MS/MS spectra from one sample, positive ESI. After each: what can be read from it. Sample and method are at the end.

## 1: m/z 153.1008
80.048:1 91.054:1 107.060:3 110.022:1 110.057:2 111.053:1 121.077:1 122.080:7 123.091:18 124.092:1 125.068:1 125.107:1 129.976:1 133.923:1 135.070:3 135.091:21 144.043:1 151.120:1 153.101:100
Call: Ion C8H13N2O+, likely [M+H]+ of C8H12N2O; structure open. This scan alone may not settle the call. (p = 0.78). Observed at 2.7 min.
Annotated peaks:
- 80.048 = C5H6N+
- 91.054 = C7H7+
- 107.060 = C6H7N2+
- 121.077 = C7H9N2+
- 123.091 = C7H11N2+
- 135.091 = C8H11N2+
- 153.101 = C8H13N2O+ (precursor)
Candidates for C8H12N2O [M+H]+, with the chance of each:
- 2-(3,6-dimethylpyrazin-2-yl)ethanol, Cc1cnc(C)c(CCO)n1 (0.25)
- 2-(5,6-dimethylpyrazin-2-yl)ethanol, Cc1ncc(CCO)nc1C (0.05)
- Cc1cnc(CCO)c(C)n1 (in silico) (0.04)
- not listed (0.66)

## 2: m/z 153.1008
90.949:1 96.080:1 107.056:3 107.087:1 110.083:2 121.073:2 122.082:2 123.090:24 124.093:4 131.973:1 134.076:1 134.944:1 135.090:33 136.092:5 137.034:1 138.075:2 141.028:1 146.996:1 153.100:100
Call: Ion formula probably C8H13N2O+. This scan alone may not settle the call. (p = 0.66). Observed at 2.7 min.
Annotated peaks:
- 123.090 = C7H11N2+
- 135.090 = C8H11N2+
- 153.100 = C8H13N2O+ (precursor)

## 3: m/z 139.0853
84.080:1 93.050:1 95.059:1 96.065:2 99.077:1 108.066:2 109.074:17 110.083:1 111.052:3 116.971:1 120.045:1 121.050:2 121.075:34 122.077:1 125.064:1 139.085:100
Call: Ion C7H11N2O+, likely [M+H]+ of C7H10N2O; structure open. This scan alone may not settle the call. (p = 0.80). Observed at 2.8 min.
Annotated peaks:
- 121.075 = C7H9N2+
- 139.085 = C7H11N2O+ (precursor)
Candidates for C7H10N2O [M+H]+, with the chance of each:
- 3-(2-methyl-1H-imidazol-5-yl)prop-2-en-1-ol, Cc1ncc(C=CCO)[nH]1 (0.07)
- 3-(5-methyl-1H-imidazol-4-yl)prop-2-en-1-ol, Cc1[nH]cnc1C=CCO (0.06)
- not listed (0.87)

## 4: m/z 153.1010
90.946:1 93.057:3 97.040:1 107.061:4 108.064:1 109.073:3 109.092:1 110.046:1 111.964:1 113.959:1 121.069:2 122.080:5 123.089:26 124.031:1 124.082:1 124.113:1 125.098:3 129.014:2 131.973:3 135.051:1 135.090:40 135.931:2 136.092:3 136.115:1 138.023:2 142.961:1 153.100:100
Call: Losses from the precursor: H2O to 135.090. No confident formula. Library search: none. Observed at 2.8 min.

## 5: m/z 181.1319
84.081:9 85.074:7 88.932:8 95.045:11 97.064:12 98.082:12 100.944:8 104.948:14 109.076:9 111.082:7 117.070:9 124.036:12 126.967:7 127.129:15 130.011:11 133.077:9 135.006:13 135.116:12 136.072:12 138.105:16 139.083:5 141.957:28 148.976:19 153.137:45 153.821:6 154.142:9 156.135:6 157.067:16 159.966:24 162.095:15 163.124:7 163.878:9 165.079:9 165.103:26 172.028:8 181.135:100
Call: Losses from the precursor: CO to 153.137, C3H6 to 139.083, C2H7N to 136.072. Low-mass fragments fit 109.076 C6H9N2+, 85.074 C4H9N2+, 84.081 C5H10N+. No confident formula. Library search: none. Observed at 2.8 min.

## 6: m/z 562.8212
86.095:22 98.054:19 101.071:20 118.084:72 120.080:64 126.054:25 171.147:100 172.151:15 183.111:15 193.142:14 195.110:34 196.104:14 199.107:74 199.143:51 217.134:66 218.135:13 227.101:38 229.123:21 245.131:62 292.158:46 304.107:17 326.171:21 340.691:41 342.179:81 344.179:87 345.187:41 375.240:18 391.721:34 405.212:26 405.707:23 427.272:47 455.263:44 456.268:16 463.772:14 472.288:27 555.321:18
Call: Low-mass fragments fit 101.071 C4H9N2O+, 86.095 C5H12N+. No confident formula. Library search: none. Observed at 2.8 min.

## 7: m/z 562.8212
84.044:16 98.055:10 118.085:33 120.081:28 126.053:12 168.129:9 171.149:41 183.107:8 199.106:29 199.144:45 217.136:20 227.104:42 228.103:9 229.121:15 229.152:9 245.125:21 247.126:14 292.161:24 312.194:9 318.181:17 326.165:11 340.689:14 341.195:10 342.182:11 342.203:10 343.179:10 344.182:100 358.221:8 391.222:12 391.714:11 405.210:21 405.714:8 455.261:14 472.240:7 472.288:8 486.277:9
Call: Low-mass fragments fit 120.081 C8H10N+, 118.085 C5H12NO2+. No confident formula. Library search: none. Observed at 2.8 min.

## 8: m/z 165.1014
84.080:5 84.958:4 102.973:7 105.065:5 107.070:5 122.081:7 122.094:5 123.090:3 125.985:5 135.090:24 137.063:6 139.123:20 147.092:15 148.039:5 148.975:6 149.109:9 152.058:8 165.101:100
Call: Losses from the precursor: CH2O to 135.090, C2H2O to 123.090. Low-mass fragments fit 107.070 C4H11O3+, 84.080 C5H10N+. No confident formula. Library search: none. Observed at 2.8 min.

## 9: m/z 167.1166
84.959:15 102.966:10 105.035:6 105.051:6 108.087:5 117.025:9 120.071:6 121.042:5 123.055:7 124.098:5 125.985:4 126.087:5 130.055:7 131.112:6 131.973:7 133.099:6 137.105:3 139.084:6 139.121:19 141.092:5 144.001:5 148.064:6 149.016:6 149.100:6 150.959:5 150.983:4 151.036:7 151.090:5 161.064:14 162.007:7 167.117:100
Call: Ion formula probably C9H15N2O+. This scan alone may not settle the call. Observed at 2.8 min.

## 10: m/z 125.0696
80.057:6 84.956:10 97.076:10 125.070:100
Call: Ion C6H9N2O+, likely [M+H]+ of C6H8N2O; structure open. Observed at 2.8 min.

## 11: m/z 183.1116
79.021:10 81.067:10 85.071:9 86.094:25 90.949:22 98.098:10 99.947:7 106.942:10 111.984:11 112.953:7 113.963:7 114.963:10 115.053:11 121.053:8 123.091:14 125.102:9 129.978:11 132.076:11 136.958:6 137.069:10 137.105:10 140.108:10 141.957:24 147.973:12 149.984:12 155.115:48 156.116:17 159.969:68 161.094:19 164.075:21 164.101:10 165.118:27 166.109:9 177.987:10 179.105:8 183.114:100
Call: Losses from the precursor: CO to 155.115, CH2O2 to 137.105, C2H6O to 137.069, C2H4O2 to 123.091. No confident formula. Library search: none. Observed at 2.8 min.

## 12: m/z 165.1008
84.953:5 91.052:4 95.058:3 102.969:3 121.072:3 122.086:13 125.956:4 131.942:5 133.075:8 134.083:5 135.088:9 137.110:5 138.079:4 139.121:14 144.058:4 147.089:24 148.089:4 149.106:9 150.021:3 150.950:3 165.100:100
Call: Losses from the precursor: H2O to 147.089, CH4O to 133.075. No confident formula. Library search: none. Observed at 2.8 min.

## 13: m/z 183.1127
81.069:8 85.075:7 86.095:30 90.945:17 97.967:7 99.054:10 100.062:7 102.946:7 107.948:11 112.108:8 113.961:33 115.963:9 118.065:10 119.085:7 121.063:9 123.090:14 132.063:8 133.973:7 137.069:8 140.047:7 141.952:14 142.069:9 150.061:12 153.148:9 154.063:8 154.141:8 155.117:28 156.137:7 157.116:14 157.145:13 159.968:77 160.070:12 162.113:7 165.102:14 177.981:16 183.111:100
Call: Ion formula probably C9H15N2O2+. The call may need more than this one scan. Observed at 2.9 min.

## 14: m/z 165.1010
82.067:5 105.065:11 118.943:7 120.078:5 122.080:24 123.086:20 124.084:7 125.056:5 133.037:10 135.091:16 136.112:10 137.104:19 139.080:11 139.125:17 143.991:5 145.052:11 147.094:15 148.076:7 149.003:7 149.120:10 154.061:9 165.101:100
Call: Losses from the precursor: CH2O to 135.091, CH3NO to 120.078. No confident formula. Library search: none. Observed at 2.9 min.

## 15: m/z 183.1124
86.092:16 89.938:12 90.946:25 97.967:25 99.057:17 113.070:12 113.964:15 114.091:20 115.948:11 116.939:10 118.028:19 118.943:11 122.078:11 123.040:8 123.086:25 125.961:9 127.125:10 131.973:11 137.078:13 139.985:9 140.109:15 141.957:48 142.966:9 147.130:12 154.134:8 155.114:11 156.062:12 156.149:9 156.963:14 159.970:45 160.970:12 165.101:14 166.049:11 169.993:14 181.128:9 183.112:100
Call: Ion formula probably C9H15N2O2+. The call may need more than this one scan. Some main peaks are unassigned, so the spectrum may be mixed. Observed at 2.9 min.

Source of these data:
Acquired on: maXis 4G
Run type: blank
Data set: AMG Bloom Attack
Accession: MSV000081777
